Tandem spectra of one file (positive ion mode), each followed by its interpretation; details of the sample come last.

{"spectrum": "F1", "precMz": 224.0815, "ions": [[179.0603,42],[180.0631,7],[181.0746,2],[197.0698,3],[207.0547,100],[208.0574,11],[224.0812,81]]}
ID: Likely phenazine-1-carboxamide, NC(=O)c1cccc2nc3ccccc3nc12 (C13H9N3O, [M+H]+). Class: Diazanaphthalenes. Elutes at 214 s.
Fragment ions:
  224.0812 precursor
  207.0547 C13H7N2O+ (NH3 lost)
  179.0603 C12H7N2+ (CH3NO lost)
Candidates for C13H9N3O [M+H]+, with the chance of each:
  phenazine-1-carboxamide, NC(=O)c1cccc2nc3ccccc3nc12 85%
  none of these 15%

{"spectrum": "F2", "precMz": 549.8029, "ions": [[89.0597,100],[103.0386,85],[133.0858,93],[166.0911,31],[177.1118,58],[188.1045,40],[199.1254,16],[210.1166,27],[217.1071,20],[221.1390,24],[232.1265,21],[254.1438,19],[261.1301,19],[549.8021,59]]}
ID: Fragments with one fitting formula: 133.0858 C6H13O3+, 103.0386 C4H7O3+, 89.0597 C4H9O2+. Elutes at 211 s.

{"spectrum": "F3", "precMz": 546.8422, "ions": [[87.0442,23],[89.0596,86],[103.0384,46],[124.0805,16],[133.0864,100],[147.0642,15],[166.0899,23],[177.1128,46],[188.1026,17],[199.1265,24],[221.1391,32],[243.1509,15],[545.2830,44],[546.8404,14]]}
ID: Fragments with one fitting formula: 103.0384 C4H7O3+, 89.0596 C4H9O2+, 87.0442 C4H7O2+. Elutes at 211 s.

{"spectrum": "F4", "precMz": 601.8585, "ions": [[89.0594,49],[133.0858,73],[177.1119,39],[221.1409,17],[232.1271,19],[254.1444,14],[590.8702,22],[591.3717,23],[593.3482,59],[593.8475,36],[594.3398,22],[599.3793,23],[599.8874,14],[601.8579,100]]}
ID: Fragments with one fitting formula: 133.0858 C6H13O3+, 89.0594 C4H9O2+. Elutes at 214 s.

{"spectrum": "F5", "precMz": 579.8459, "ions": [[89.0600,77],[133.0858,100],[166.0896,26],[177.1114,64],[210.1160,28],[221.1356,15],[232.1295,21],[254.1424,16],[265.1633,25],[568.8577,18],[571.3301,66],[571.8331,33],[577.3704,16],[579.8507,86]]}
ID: Fragments with one fitting formula: 133.0858 C6H13O3+, 89.0600 C4H9O2+. Elutes at 213 s.

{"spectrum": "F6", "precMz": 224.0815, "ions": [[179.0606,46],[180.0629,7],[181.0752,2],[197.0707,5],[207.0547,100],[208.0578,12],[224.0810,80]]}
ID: Likely phenazine-1-carboxamide, NC(=O)c1cccc2nc3ccccc3nc12 (C13H9N3O, [M+H]+). Class: Diazanaphthalenes. Elutes at 213 s.
Fragment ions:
  224.0810 precursor
  207.0547 C13H7N2O+ (NH3 lost)
  197.0707 C12H9N2O+ (HCN lost)
  179.0606 C12H7N2+ (CH3NO lost)
Candidates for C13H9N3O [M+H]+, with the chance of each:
  phenazine-1-carboxamide, NC(=O)c1cccc2nc3ccccc3nc12 84%
  none of these 16%

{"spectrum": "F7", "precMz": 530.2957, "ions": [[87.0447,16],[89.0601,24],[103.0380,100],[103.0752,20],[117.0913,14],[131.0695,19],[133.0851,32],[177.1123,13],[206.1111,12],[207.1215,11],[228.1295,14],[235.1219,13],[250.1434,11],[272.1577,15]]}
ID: Fragments with one fitting formula: 117.0913 C6H13O2+, 103.0752 C5H11O2+, 103.0380 C4H7O3+, 89.0601 C4H9O2+. Elutes at 213 s.

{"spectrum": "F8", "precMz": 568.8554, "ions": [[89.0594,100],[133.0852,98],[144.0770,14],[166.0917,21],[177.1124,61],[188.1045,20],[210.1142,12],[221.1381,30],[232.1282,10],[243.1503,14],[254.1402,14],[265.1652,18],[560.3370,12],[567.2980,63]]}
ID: Fragments with one fitting formula: 89.0594 C4H9O2+. Elutes at 212 s.

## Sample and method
Species: Homo sapiens
MS platform: maXis
Study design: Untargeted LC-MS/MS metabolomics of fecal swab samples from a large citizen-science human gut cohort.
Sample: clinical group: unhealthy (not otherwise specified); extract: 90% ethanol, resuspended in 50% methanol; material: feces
Project: AmericanGut3K dataset
MassIVE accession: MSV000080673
